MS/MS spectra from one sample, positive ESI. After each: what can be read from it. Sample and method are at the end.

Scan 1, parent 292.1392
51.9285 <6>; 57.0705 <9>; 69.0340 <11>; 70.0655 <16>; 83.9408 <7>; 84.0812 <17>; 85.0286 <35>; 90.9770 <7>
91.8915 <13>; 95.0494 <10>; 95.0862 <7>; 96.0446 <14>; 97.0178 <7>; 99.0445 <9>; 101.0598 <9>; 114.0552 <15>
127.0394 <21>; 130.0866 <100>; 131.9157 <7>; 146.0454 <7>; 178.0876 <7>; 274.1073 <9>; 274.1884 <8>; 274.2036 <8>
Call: Ion formula probably C12H22NO7+. Elutes at 1.8 min.
Assigned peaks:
m/z 57.0705 C4H9+
m/z 69.0340 C4H5O+
m/z 70.0655 C4H8N+
m/z 84.0812 C5H10N+
m/z 85.0286 C4H5O2+
m/z 95.0494 C6H7O+ (C6H15NO6 lost)
m/z 95.0862 C7H11+ (C5H11NO7 lost)
m/z 96.0446 C5H6NO+ (C7H16O6 lost)
m/z 99.0445 C5H7O2+ (C7H15NO5 lost)
m/z 101.0598 C5H9O2+ (C7H13NO5 lost)
m/z 114.0552 C5H8NO2+ (C7H14O5 lost)
m/z 127.0394 C6H7O3+ (C6H15NO4 lost)
m/z 130.0866 C6H12NO2+ (C6H10O5 lost)
m/z 146.0454 C5H8NO4+ (C7H14O3 lost)
m/z 178.0876 C10H12NO2+ (C2H10O5 lost)

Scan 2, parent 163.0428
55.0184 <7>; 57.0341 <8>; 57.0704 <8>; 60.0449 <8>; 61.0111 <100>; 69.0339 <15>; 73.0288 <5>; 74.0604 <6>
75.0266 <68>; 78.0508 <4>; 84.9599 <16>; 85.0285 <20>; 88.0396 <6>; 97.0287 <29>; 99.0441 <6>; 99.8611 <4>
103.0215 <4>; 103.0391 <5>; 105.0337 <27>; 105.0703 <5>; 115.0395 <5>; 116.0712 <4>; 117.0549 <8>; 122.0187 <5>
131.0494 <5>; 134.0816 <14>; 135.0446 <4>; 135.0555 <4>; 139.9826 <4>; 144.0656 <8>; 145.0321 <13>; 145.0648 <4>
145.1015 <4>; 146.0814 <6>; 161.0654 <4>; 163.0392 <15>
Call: Tentatively 5-methylsulfanyl-3-oxopentanoic acid, CSCCC(=O)CC(=O)O (C6H10O3S, [M+H]+). Elutes at 1.6 min.
Assigned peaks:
m/z 55.0184 C3H3O+ (C3H8O2S lost)
m/z 57.0341 C3H5O+ (C3H6O2S lost)
m/z 57.0704 C4H9+ (C2H2O3S lost)
m/z 61.0111 C2H5S+ (C4H6O3 lost)
m/z 69.0339 C4H5O+ (C2H6O2S lost)
m/z 73.0288 C3H5O2+ (C3H6OS lost)
m/z 75.0266 C3H7S+ (C3H4O3 lost)
m/z 85.0285 C4H5O2+ (C2H6OS lost)
m/z 97.0287 C5H5O2+ (CH6OS lost)
m/z 99.0441 C5H7O2+ (CH4OS lost)
m/z 103.0391 C4H7O3+ (C2H4S lost)
m/z 115.0395 C5H7O3+ (CH4S lost)
m/z 117.0549 C5H9O3+ (CH2S lost)
m/z 145.0321 C6H9O2S+ (H2O lost)
Ranked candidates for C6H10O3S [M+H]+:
5-methylsulfanyl-3-oxopentanoic acid, CSCCC(=O)CC(=O)O 0.50
1,2-dihydroxy-5-(methylthio)pent-1-en-3-one, CSCCC(=O)C(O)=CO 0.13
other 0.37

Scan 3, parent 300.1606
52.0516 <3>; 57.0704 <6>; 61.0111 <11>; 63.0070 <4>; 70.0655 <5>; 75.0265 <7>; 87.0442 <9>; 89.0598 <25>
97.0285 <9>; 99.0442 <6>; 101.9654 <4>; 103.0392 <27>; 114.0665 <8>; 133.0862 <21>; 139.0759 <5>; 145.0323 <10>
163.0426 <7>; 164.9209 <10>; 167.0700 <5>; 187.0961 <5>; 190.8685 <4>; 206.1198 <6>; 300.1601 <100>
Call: Fragments with one fitting formula: 139.0759 C8H11O2+, 133.0862 C6H13O3+, 114.0665 C4H8N3O+, 103.0392 C4H7O3+, 99.0442 C5H7O2+, 97.0285 C5H5O2+, 89.0598 C4H9O2+, 87.0442 C4H7O2+, 70.0655 C4H8N+, 57.0704 C4H9+. Formula: undetermined. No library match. Elutes at 1.6 min.

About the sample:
Source: Homo sapiens
Acquired on: Q Exactive
Study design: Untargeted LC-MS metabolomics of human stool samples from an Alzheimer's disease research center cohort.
Material: stool
Study: U19 Stanford ADRC Samples
